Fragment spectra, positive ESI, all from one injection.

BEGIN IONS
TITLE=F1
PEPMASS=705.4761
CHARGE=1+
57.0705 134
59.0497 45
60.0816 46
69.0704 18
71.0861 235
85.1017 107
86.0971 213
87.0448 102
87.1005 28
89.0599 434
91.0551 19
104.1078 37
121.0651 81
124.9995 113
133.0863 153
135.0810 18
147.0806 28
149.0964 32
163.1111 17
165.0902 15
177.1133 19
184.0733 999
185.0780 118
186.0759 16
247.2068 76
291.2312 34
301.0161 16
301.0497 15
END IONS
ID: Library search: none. No confident formula. Small ions: 133.0863 C6H13O3+, 121.0651 C8H9O+, 89.0599 C4H9O2+, 87.0448 C4H7O2+, 86.0971 C5H12N+, 85.1017 C6H13+, 71.0861 C5H11+, 57.0705 C4H9+.

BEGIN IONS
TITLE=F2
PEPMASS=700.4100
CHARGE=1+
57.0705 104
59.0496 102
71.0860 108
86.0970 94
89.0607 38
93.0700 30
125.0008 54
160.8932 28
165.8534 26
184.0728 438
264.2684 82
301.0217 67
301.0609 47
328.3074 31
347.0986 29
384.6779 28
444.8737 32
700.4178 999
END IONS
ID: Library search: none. No confident formula. Small ions: 93.0700 C7H9+, 86.0970 C5H12N+, 71.0860 C5H11+, 59.0496 C3H7O+, 57.0705 C4H9+.

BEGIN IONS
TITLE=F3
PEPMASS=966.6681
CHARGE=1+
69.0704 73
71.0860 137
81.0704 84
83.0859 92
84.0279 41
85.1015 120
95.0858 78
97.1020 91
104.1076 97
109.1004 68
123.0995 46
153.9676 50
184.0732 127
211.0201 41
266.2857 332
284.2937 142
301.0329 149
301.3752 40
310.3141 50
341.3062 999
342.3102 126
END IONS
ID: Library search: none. No confident formula. Small ions: 104.1076 C5H14NO+, 97.1020 C7H13+, 95.0858 C7H11+, 85.1015 C6H13+, 83.0859 C6H11+, 81.0704 C6H9+, 71.0860 C5H11+, 69.0704 C5H9+.

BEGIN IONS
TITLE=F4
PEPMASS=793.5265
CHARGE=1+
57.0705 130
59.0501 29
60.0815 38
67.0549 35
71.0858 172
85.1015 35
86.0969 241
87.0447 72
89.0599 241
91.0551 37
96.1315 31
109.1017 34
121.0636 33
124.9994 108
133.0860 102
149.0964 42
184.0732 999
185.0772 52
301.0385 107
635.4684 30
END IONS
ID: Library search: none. No confident formula. Small ions: 133.0860 C6H13O3+, 89.0599 C4H9O2+, 87.0447 C4H7O2+, 86.0969 C5H12N+, 71.0858 C5H11+, 57.0705 C4H9+.

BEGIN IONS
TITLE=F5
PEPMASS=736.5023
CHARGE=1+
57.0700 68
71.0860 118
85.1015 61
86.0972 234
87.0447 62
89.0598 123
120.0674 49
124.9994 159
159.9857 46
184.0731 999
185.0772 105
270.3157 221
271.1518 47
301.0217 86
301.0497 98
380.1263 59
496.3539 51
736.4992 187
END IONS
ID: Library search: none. No confident formula. Small ions: 89.0598 C4H9O2+, 87.0447 C4H7O2+, 86.0972 C5H12N+, 85.1015 C6H13+, 71.0860 C5H11+, 57.0700 C4H9+.

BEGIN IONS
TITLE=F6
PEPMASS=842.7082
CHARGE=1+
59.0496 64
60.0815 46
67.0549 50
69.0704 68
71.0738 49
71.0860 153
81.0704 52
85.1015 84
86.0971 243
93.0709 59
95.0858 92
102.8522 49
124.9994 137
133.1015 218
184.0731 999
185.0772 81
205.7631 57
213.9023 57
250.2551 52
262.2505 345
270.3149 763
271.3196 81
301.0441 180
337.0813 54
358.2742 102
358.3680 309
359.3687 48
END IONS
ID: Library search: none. No confident formula. Small ions: 133.1015 C10H13+, 95.0858 C7H11+, 86.0971 C5H12N+, 85.1015 C6H13+, 81.0704 C6H9+, 71.0860 C5H11+, 69.0704 C5H9+, 67.0549 C5H7+, 59.0496 C3H7O+.

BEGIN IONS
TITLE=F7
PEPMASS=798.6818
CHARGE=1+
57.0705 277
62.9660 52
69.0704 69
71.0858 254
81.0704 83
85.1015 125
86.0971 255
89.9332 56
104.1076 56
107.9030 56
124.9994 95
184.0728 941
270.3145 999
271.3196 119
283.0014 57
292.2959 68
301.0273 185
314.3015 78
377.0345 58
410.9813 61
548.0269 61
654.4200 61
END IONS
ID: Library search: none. No confident formula. Small ions: 104.1076 C5H14NO+, 86.0971 C5H12N+, 85.1015 C6H13+, 81.0704 C6H9+, 71.0858 C5H11+, 69.0704 C5H9+, 57.0705 C4H9+.

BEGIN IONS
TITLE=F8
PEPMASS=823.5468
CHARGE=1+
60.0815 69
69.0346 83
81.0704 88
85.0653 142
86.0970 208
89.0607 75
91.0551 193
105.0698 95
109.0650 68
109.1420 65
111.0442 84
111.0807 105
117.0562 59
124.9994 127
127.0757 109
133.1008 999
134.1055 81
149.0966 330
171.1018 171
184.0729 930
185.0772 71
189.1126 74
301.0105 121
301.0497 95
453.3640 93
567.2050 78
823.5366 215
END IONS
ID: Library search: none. No confident formula. Small ions: 171.1018 C9H15O3+, 149.0966 C10H13O+, 133.1008 C10H13+, 111.0807 C7H11O+, 111.0442 C6H7O2+, 109.0650 C7H9O+, 105.0698 C8H9+, 91.0551 C7H7+, 86.0970 C5H12N+, 85.0653 C5H9O+, 81.0704 C6H9+, 60.0815 C3H10N+.

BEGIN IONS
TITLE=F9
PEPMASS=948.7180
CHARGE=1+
69.0703 57 C5H9+
71.0860 999 C5H11+
72.0899 21
83.0859 29
87.0447 30
89.0600 85 C4H9O2+
97.1021 52 C7H13+
99.0803 15
101.0968 23
113.1334 34
115.0750 16
117.0915 136 C6H13O2+
133.0860 33
175.1336 15
292.3016 60
301.0104 15
301.0497 13
310.3083 28
313.7697 11
362.7418 13
END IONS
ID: Tentative composition C48H102NO16+. Estimated probability 0.61.
Structure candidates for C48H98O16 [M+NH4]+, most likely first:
  CCCCCCCCCCCCCCCCCCOCCOCCOCCOCCOCCOCCOCCOCCOCCOCCOCCOCCOCCOCCOCCO: 0.07
  CCCCCCCCCCCCCCCCOCCOCCOCCOCCOCCOCCOCCOCCOCCOCCOCCOCCOCCOCCOCCOCC (in silico): 0.05
  other: 0.88

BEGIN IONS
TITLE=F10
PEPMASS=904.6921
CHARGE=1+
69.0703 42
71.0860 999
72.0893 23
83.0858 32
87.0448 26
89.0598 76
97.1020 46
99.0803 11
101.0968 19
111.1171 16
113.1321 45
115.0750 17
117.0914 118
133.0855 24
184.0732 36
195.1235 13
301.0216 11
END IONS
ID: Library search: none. No confident formula. Small ions: 117.0914 C6H13O2+, 89.0598 C4H9O2+, 71.0860 C5H11+.

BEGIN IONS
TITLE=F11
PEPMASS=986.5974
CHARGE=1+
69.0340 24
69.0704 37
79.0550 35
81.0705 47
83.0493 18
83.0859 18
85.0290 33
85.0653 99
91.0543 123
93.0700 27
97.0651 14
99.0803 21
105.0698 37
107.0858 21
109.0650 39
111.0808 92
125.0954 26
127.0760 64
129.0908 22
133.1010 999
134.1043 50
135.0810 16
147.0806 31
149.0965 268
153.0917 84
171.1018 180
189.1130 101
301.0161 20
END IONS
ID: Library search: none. No confident formula. Small ions: 171.1018 C9H15O3+, 153.0917 C9H13O2+, 149.0965 C10H13O+, 133.1010 C10H13+, 111.0808 C7H11O+, 91.0543 C7H7+, 85.0653 C5H9O+.

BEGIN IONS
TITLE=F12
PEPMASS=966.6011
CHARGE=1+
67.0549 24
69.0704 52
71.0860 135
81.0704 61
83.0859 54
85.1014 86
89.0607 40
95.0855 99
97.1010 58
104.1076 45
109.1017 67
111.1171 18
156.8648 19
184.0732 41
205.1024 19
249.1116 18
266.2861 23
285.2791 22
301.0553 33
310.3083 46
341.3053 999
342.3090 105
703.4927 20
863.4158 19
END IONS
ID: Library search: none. No confident formula. Small ions: 109.1017 C8H13+, 97.1010 C7H13+, 95.0855 C7H11+, 85.1014 C6H13+, 83.0859 C6H11+, 81.0704 C6H9+, 71.0860 C5H11+, 69.0704 C5H9+.

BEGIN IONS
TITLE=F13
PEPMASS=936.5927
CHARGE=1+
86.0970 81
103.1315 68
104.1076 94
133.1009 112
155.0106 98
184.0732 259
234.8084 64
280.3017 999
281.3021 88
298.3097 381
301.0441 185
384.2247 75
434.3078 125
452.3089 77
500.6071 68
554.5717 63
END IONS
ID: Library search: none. No confident formula. Small ions: 133.1009 C10H13+, 104.1076 C5H14NO+, 86.0970 C5H12N+.

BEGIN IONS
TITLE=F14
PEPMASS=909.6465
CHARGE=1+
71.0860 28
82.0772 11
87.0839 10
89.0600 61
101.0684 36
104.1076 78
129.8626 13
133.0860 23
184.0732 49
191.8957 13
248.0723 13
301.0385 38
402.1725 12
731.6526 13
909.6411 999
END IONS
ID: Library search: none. No confident formula. Small ions: 133.0860 C6H13O3+, 104.1076 C5H14NO+, 89.0600 C4H9O2+, 71.0860 C5H11+.

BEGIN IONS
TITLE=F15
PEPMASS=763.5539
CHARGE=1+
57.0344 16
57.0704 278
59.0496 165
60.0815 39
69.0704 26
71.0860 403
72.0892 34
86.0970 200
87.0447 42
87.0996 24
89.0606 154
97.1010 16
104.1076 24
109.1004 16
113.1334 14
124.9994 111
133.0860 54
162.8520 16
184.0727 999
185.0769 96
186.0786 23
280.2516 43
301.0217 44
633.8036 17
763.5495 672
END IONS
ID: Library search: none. No confident formula. Small ions: 133.0860 C6H13O3+, 86.0970 C5H12N+, 71.0860 C5H11+, 59.0496 C3H7O+, 57.0704 C4H9+.

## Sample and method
Organism listed for the study: Rattus norvegicus
Acquired on: Thermo Q Exactive HF-X Orbitrap
Method: positive ion mode, reversed phase HSS T3
Sample metadata: material: Rat H9C2 cell line; chromatography: Reversed phase; ACQUITY UPLC HSS T3 (100 x 2.1mm,1.8um)
Data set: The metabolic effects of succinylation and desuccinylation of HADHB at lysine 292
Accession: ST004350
